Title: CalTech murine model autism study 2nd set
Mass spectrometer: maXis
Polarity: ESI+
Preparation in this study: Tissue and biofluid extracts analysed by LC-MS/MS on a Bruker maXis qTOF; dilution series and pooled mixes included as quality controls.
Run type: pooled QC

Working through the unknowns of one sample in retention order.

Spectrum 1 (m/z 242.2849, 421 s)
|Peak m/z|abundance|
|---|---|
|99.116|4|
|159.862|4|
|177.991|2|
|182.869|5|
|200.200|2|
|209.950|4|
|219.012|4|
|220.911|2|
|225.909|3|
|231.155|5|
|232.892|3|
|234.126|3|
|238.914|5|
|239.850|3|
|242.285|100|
Best ion formula, uncertain: C16H36N+.

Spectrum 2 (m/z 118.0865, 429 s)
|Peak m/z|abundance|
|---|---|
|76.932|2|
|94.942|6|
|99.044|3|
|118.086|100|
Best ion formula, uncertain: C5H12NO2+. This scan alone may not settle the call.

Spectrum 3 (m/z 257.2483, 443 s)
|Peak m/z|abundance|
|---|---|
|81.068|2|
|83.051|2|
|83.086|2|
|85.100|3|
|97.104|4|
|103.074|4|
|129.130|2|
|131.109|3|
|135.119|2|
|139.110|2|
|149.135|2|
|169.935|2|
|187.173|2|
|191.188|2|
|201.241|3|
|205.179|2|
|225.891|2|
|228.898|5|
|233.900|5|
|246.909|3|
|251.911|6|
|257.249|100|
Best ion formula, uncertain: C16H33O2+.

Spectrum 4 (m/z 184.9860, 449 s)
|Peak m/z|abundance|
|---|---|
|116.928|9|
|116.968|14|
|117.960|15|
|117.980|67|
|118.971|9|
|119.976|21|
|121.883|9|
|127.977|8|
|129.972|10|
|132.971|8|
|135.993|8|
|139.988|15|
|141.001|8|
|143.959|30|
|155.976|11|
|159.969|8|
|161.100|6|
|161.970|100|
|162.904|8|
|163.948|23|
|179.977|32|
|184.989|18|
Likely inorganic or metal-containing ion. Confidence 0.80.

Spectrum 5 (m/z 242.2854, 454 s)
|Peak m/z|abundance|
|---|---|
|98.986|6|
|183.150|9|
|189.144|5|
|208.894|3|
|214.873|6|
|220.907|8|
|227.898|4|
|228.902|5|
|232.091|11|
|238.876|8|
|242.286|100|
Best ion formula, uncertain: C16H36N+.

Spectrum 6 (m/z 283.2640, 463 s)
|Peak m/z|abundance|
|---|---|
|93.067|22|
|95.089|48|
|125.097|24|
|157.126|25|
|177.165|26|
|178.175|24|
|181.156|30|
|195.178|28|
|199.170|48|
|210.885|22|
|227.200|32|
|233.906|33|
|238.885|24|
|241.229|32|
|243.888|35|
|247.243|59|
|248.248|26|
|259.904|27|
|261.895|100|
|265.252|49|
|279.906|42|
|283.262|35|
The ion is C18H35O2+. Some main peaks are unassigned, so the spectrum may be mixed.

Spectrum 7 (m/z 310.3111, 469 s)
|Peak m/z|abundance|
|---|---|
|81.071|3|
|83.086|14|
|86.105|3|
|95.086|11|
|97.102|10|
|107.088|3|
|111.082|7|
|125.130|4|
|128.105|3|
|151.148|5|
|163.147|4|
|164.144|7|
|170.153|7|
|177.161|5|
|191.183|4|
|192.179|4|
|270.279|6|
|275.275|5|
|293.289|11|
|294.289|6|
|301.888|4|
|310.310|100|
Probably FA 20:1 amide, C20H39NO, as [M+H]+.

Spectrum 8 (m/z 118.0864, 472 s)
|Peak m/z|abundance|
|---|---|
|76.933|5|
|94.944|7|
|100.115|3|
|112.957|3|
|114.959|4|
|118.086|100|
The ion is C5H12NO2+.
